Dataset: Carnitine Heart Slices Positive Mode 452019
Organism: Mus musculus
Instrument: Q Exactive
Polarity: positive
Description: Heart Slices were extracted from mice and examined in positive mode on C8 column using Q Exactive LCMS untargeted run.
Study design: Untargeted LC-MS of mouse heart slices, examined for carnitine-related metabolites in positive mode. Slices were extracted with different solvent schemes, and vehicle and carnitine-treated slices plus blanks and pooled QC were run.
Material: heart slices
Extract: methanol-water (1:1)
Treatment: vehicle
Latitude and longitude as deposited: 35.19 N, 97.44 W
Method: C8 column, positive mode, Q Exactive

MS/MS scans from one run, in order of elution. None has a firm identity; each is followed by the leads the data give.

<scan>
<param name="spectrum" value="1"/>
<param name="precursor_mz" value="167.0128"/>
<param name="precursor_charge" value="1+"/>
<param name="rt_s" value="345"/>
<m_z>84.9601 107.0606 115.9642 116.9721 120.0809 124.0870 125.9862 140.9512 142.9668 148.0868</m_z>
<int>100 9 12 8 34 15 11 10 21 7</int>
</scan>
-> Likely inorganic or metal-containing ion.

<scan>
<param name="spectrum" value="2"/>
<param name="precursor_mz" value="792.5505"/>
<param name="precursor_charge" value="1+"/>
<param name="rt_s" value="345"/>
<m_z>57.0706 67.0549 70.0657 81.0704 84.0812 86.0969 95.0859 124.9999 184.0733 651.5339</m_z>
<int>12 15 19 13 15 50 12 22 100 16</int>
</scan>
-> Best ion formula, uncertain: C45H79NO8P+. Likely class: Glycerophospholipids.
Peak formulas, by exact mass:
57.0706: C4H9+
67.0549: C5H7+
70.0657: C4H8N+
81.0704: C6H9+
84.0812: C5H10N+
86.0969: C5H12N+
95.0859: C7H11+
124.9999: C2H6O4P+
184.0733: C5H15NO4P+

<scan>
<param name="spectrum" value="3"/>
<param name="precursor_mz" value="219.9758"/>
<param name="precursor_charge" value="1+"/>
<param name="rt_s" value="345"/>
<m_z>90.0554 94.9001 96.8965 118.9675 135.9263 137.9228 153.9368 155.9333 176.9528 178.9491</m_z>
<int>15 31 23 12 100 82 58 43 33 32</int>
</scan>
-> Likely inorganic or metal-containing ion.
